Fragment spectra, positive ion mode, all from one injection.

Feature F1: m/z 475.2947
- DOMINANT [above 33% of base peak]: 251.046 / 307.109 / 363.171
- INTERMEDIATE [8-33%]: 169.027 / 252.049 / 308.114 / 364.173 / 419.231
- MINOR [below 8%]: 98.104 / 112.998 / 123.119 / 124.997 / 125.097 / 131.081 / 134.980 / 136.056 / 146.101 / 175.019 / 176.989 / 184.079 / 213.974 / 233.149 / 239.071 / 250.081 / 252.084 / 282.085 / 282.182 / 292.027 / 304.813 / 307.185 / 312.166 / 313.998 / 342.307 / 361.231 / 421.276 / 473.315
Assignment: [M+H]+ of C28H43O4P; best candidate, uncertain: bis(2,4-ditert-butylphenyl) hydrogen phosphate, CC(C)(C)c1ccc(OP(=O)(O)Oc2ccc(C(C)(C)C)cc2C(C)(C)C)c(C(C)(C)C)c1. Likely class: Organic phosphoric acids and derivatives. This scan alone may not settle the call. tR 8.3 min.
Fragment ions: 251.046 C12H12O4P+; 307.109 C16H20O4P+ (loss of C12H24); 363.171 C20H28O4P+ (loss of C8H16); 419.231 C24H36O4P+ (loss of C4H8)
Structure candidates for C28H43O4P [M+H]+, most likely first: bis(2,4-ditert-butylphenyl) hydrogen phosphate, CC(C)(C)c1ccc(OP(=O)(O)Oc2ccc(C(C)(C)C)cc2C(C)(C)C)c(C(C)(C)C)c1, p=54%; something else, p=46%

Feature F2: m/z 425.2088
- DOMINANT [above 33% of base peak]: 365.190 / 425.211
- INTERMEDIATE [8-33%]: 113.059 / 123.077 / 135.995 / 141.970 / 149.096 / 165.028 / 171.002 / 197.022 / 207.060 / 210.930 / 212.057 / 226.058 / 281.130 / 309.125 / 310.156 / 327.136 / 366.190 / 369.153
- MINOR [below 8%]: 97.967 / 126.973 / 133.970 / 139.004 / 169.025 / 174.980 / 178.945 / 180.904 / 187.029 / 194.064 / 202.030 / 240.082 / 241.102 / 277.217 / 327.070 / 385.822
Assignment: By mass alone: 149.096 C10H13O+. No confident formula. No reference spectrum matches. tR 7.9 min.

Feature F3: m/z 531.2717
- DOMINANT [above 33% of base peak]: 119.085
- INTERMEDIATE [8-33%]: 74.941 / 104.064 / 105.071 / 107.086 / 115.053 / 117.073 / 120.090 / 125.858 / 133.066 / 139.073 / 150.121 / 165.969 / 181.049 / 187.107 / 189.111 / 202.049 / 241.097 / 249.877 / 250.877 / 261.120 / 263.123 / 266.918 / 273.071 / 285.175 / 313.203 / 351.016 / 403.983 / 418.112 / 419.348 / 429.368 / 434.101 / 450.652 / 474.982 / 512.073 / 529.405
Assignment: By mass alone: 119.085 C9H11+, 115.053 C9H7+, 107.086 C8H11+. No confident formula. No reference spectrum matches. tR 9.1 min.

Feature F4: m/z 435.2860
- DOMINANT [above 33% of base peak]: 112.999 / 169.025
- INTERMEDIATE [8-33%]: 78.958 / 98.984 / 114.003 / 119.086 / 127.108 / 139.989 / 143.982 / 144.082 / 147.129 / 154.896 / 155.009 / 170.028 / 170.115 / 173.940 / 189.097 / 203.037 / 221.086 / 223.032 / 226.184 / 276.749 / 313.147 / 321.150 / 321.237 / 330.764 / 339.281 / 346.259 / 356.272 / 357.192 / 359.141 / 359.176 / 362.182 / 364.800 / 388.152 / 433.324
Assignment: By mass alone: 119.086 C9H11+. Formula candidates: C22H44O6P+ (score 0.34, explains 50%). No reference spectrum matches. tR 8.1 min.

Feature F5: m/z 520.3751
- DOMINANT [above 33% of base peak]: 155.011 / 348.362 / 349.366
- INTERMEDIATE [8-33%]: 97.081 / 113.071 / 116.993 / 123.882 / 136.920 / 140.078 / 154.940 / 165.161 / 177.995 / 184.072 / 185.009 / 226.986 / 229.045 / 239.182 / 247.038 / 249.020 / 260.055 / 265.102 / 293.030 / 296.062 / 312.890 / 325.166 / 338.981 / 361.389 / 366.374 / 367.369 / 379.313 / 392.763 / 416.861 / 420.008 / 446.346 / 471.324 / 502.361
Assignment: Best ion formula, uncertain: C27H55NO6P+. This scan alone may not settle the call. tR 8.1 min.

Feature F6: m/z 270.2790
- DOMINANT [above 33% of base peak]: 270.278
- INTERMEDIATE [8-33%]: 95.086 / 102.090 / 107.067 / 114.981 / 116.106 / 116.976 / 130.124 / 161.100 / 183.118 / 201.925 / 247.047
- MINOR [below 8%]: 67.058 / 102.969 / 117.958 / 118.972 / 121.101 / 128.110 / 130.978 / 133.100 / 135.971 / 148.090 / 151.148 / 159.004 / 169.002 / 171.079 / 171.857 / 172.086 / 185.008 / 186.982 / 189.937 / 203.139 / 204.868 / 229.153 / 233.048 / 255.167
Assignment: Best ion formula, uncertain: C17H36NO+. This scan alone may not settle the call. tR 8.3 min.

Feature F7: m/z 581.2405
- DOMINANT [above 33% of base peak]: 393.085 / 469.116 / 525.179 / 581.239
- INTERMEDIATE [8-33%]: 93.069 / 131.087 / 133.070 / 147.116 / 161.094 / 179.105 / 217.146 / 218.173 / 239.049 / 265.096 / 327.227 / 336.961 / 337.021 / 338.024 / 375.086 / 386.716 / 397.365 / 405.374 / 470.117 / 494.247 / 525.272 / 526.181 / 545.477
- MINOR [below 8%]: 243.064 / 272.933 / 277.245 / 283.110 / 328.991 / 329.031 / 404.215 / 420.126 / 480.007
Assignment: Neutral losses: C4H8 to 525.179. By mass alone: 93.069 C7H9+. No confident formula. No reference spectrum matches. tR 8.4 min.

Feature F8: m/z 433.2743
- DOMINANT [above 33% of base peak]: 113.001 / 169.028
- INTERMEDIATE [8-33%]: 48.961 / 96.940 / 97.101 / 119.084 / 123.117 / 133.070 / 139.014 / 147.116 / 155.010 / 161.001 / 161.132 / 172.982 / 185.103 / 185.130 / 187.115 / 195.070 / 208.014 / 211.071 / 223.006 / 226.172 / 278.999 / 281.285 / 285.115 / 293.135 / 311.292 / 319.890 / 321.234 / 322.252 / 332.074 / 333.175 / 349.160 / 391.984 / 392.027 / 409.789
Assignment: By mass alone: 161.132 C12H17+, 147.116 C11H15+, 123.117 C9H15+, 97.101 C7H13+. No confident formula. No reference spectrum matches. tR 7.3 min.

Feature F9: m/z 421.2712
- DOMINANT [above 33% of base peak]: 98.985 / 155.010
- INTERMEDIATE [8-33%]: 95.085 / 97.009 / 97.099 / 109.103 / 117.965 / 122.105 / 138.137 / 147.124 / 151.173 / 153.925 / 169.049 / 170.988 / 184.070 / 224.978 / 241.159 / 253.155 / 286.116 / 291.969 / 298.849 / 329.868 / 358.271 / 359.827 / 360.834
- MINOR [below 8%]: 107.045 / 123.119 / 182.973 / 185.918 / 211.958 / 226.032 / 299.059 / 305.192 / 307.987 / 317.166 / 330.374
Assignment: Best ion formula, uncertain: C21H42O6P+. This scan alone may not settle the call. tR 8.1 min.
Fragment ions: 95.085 C7H11+; 98.985 H4O4P+; 155.010 C3H8O5P+; 253.155 C11H26O4P+ (loss of C10H16O2)
Structure candidates for C21H41O6P [M+H]+, most likely first: CCCCCCCC=CCCCCCCCCC1OCC(COP(=O)(O)O)O1, p=10%; CCCCCCCCC=CCCCCCCCC1OCC(COP(=O)(O)O)O1, p=7%; CPA(18:0/0:0), CCCCCCCCCCCCCCCCCC(=O)OCC1COP(=O)(O)O1, p=5%; something else, p=78%

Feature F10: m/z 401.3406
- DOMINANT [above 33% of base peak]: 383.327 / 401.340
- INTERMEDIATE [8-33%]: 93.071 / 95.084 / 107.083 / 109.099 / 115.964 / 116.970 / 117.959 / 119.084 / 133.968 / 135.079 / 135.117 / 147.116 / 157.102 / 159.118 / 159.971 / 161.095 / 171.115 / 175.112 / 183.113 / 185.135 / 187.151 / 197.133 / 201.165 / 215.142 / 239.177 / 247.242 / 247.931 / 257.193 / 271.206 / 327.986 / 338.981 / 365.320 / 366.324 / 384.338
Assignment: Composition C27H45O2+; not identified further. tR 9.5 min.

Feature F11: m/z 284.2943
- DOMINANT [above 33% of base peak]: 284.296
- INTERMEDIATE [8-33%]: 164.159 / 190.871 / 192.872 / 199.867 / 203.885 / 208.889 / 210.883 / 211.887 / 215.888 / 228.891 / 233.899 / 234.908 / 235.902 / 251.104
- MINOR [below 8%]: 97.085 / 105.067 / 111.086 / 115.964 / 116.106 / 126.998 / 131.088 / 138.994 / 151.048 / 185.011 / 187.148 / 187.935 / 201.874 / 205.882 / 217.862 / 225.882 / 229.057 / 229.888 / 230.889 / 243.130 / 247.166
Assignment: Best ion formula, uncertain: C18H38NO+. Much of the strong signal is not assigned to this ion. tR 8.9 min.

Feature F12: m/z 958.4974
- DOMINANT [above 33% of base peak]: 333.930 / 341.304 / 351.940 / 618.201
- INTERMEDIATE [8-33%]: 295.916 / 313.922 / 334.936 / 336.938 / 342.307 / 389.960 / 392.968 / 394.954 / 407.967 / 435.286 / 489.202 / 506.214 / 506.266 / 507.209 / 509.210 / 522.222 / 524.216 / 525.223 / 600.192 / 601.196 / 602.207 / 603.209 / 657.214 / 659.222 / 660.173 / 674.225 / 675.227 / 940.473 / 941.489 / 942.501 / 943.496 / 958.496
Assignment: Best ion formula, uncertain: C47H76NO19+. tR 7.7 min.
Fragment ions: 334.936 C5H3O17+; 341.304 C21H41O3+; 394.954 C7H7O19+; 407.967 C11H6NO16+; 435.286 C29H39O3+; 506.266 C34H36NO3+; 507.209 C40H27+; 509.210 C36H29O3+; 600.192 C26H34NO15+; 601.196 C23H37O18+; 602.207 C26H36NO15+; 618.201 C26H36NO16+; 659.222 C25H41NO19+•; 660.173 C27H34NO18+; 674.225 C29H40NO17+; 958.496 precursor

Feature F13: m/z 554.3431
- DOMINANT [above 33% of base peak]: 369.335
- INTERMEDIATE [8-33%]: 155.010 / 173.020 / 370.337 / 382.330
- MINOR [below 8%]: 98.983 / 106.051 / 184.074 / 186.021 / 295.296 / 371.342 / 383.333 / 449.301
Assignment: Likely the lipid LPS 20:0 (C26H52NO9P, [M+H]+). tR 7.5 min.
Fragment ions: 98.983 H4O4P+; 106.051 C3H8NO3+; 155.010 C3H8O5P+; 173.020 C3H10O6P+; 369.335 C23H45O3+ (loss of C3H8NO6P); 382.330 C23H44NO3+ (loss of C3H9O6P); 449.301 C23H46O6P+ (loss of C3H7NO3)

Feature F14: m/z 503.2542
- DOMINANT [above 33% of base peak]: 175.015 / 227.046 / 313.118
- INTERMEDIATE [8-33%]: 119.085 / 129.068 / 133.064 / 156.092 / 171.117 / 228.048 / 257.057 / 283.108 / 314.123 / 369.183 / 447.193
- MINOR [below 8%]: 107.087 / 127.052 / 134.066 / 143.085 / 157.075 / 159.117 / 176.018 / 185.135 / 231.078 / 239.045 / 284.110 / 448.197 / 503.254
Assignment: Best ion formula, uncertain: C28H40O6P+. tR 8.7 min.
Fragment ions: 119.085 C9H11+; 133.064 C9H9O+; 143.085 C11H11+; 159.117 C12H15+; 171.117 C13H15+; 175.015 C6H8O4P+; 227.046 C10H12O4P+; 231.078 C10H16O4P+; 257.057 C11H14O5P+; 283.108 C14H20O4P+; 313.118 C15H22O5P+ (loss of C13H18O); 447.193 C24H32O6P+ (loss of C4H8); 503.254 precursor

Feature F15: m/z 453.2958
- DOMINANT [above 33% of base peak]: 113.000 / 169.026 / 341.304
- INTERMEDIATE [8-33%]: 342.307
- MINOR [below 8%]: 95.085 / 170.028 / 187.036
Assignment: [M+H]+ of C22H45O7P; a weak lead is CCCCCCCCCCCCCCCCCC(=O)OCC(O)COP(=O)(O)OC or something close to it. Likely class: Glycerophospholipids. tR 7.7 min.
Fragment ions: 113.000 CH6O4P+; 169.026 C4H10O5P+; 187.036 C4H12O6P+; 341.304 C21H41O3+ (loss of CH5O4P)
Structure candidates for C22H45O7P [M+H]+, most likely first: CCCCCCCCCCCCCCCCCC(=O)OCC(O)COP(=O)(O)OC, p=39%; CCCCCCCCCCCCCCCCCC(=O)OC(CO)COP(=O)(O)OC (in silico), p=3%; something else, p=58%

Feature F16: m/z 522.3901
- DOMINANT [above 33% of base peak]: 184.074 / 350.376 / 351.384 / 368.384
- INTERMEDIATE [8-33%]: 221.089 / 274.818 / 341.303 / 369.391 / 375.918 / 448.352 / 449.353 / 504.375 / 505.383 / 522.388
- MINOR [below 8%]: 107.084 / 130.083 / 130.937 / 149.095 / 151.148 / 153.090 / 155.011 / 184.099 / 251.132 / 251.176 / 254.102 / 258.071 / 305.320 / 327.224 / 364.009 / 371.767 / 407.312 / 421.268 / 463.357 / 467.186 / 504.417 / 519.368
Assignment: A weak lead: LPE O-22:1, C27H56NO6P, [M+H]+. tR 8.9 min.
Fragment ions: 149.095 C10H13O+; 151.148 C11H19+; 153.090 C9H13O2+; 155.011 C3H8O5P+; 184.074 C5H15NO4P+; 251.176 C12H28O3P+; 305.320 C22H41+; 341.303 C21H41O3+ (loss of C6H16NO3P); 350.376 C24H48N+ (loss of C3H9O6P); 448.352 C24H51NO4P+ (loss of C3H6O2); 522.388 precursor

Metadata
Source: Homo sapiens
Instrument: maXis
This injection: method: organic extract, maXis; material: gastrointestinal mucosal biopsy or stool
Title: Human dataset
Repository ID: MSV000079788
